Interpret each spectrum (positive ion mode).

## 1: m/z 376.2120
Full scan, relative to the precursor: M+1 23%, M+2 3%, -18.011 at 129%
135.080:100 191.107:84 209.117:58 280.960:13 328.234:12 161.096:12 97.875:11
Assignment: [M+NH4]+ of C21H26O5, probably Bisphenol A (2,3-dihydroxypropyl) glycidyl ether, CC(C)(c1ccc(OCC(O)CO)cc1)c1ccc(OCC2CO2)cc1. Class: Benzene and substituted derivatives. Observed at 3.0 min.
Chance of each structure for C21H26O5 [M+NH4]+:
Bisphenol A (2,3-dihydroxypropyl) glycidyl ether, CC(C)(c1ccc(OCC(O)CO)cc1)c1ccc(OCC2CO2)cc1: 87%
other: 13%
Annotated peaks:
m/z 135.080 C9H11O+
m/z 161.096 C11H13O+
m/z 191.107 C12H15O2+
m/z 209.117 C12H17O3+

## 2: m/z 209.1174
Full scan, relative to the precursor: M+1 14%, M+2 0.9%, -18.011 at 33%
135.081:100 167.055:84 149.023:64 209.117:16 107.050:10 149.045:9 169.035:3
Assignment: Composition C12H17O3+; not identified further. Possibly formed in the source. Much of the strong signal is not assigned to this ion. Observed at 3.0 min.

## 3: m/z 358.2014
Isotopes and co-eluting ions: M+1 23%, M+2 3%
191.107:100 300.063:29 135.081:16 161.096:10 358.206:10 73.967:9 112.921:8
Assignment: [M+NH4]+ of C21H24O4, probably Bisphenol A diglycidyl ether, CC(C)(c1ccc(OCC2CO2)cc1)c1ccc(OCC2CO2)cc1. Observed at 3.0 min.
Chance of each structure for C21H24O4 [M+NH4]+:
Bisphenol A diglycidyl ether, CC(C)(c1ccc(OCC2CO2)cc1)c1ccc(OCC2CO2)cc1: 87%
other: 13%
Annotated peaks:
m/z 135.081 C9H11O+
m/z 161.096 C11H13O+
m/z 191.107 C12H15O2+
m/z 358.206 C21H28NO4+ (precursor)

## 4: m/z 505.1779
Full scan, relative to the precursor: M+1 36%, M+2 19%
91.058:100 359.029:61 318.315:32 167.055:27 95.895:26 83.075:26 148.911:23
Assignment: Likely siloxane background ion. Observed at 3.0 min.

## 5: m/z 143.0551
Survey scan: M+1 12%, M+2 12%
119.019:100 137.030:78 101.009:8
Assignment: Reads as magnesium adduct ion (MgC5H11O3+). Observed at 3.0 min.

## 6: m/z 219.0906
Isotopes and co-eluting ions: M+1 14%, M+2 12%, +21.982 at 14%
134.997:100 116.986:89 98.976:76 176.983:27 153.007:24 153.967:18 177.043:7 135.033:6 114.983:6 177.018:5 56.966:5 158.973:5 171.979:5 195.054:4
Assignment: Reads as calcium adduct ion (CaC8H19O4+). Observed at 3.1 min.

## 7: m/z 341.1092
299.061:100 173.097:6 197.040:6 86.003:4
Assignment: Likely siloxane background ion. Observed at 3.1 min.

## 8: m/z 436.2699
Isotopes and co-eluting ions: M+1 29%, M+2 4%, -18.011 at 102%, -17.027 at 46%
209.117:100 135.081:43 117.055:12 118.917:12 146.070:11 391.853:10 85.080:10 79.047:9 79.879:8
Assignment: [M+NH4]+ of C24H34O6, probably CC(C)OCC(O)COc1ccc(C(C)(C)c2ccc(OCC(O)CO)cc2)cc1. Class: Benzene and substituted derivatives. Observed at 3.1 min.
Chance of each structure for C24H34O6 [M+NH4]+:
CC(C)OCC(O)COc1ccc(C(C)(C)c2ccc(OCC(O)CO)cc2)cc1: 76%
other: 24%
Annotated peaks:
m/z 117.055 C5H9O3+
m/z 135.081 C9H11O+
m/z 209.117 C12H17O3+

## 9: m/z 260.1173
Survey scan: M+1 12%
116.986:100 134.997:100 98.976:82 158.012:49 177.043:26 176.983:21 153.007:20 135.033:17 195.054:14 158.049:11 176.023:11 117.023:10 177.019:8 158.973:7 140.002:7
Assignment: Reads as calcium adduct ion (CaC10H22NO4+). Observed at 3.1 min.

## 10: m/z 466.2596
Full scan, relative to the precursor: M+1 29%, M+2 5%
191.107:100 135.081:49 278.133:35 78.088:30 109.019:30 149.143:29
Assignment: Ion C28H36NO5+, likely [M+NH4]+ of C28H32O5; structure open. Class: Benzene and substituted derivatives. A better scan would help confirm this. Observed at 3.1 min.
Chance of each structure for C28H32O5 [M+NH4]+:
CC(C)(c1ccc(OCC(O)COCc2ccccc2)cc1)c1ccc(OCC2CO2)cc1 (in silico): 16%
other: 84%
Annotated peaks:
m/z 135.081 C9H11O+
m/z 191.107 C12H15O2+

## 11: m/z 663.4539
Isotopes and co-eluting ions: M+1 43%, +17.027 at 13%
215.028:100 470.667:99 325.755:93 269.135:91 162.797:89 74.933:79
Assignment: Composition C42H64O4P+; not identified further. A better scan would help confirm this. Much of the strong signal is not assigned to this ion. Observed at 3.1 min.

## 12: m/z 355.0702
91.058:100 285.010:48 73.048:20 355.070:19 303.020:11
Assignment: Likely siloxane background ion. Observed at 3.1 min.

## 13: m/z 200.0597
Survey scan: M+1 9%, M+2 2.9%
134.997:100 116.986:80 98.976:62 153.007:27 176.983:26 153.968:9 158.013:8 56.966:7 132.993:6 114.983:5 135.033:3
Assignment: Reads as calcium adduct ion (CaC8H13N2Na+). Observed at 3.1 min.

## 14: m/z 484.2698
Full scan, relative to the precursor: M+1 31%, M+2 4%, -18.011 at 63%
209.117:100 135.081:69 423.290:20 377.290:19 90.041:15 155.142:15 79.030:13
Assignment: Ion formula probably C28H38NO6+. This ion alone may not settle the call. Observed at 3.1 min.
Annotated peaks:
m/z 135.081 C9H11O+
m/z 209.117 C12H17O3+

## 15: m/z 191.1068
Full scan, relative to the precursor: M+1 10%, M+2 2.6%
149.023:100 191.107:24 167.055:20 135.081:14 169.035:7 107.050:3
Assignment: Composition C12H15O2+; not identified further. This ion alone may not settle the call. Much of the strong signal is not assigned to this ion. Observed at 3.1 min.

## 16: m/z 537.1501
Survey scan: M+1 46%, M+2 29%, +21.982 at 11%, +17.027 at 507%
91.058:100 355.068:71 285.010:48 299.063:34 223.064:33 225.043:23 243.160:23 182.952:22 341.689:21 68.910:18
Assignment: Likely siloxane background ion. Observed at 3.1 min.

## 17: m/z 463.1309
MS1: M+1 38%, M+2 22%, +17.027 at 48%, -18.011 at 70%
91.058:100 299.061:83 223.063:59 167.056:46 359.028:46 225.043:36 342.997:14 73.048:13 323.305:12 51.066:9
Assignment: Ion formula probably C23H22F3N2O3S+. Observed at 3.1 min.
Annotated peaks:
m/z 91.058 C4H11S+
m/z 223.063 C14H9NO2+•
m/z 299.061 C16H13NO3S+•

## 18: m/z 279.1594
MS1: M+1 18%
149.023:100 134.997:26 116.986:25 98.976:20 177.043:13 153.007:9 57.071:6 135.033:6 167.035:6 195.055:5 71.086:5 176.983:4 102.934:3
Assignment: Tentatively MEHP, CCCCC(CC)COC(=O)c1ccccc1C(=O)O (C16H22O4, [M+H]+). Class: Benzene and substituted derivatives. Observed at 3.1 min.
Chance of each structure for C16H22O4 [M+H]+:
MEHP, CCCCC(CC)COC(=O)c1ccccc1C(=O)O: 54%
Dibutyl phthalate, CCCCOC(=O)c1ccccc1C(=O)OCCCC: 8%
Octyl hydrogen phthalate, CCCCCCCCOC(=O)c1ccccc1C(=O)O: 6%
Diisobutyl phthalate, CC(C)COC(=O)c1ccccc1C(=O)OCC(C)C: 4%
other: 28%
Annotated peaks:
m/z 57.071 C4H9+
m/z 71.086 C5H11+
m/z 149.023 C8H5O3+
m/z 167.035 C8H7O4+

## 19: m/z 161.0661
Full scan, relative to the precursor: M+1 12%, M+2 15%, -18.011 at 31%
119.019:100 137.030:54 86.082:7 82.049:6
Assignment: Reads as magnesium adduct ion (MgC5H13O4+). A better scan would help confirm this. Observed at 3.2 min.

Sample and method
Source: Homo sapiens
MS platform: Thermo Scientific Q Exactive Orbitrap
Study design: Phase I dose-escalation trial of intracerebroventricular transplantation of allogeneic neural stem cells in patients with secondary progressive multiple sclerosis. CSF was profiled by metabolomics and lipidomics at run-in and at follow-up times after transplantation to see time and dose responses.
Clinical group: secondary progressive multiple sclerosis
Time: run-in start (before transplantation)
Material: cerebrospinal fluid
Treatment: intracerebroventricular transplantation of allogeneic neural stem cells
Method: lipidomics positive mode
Dataset: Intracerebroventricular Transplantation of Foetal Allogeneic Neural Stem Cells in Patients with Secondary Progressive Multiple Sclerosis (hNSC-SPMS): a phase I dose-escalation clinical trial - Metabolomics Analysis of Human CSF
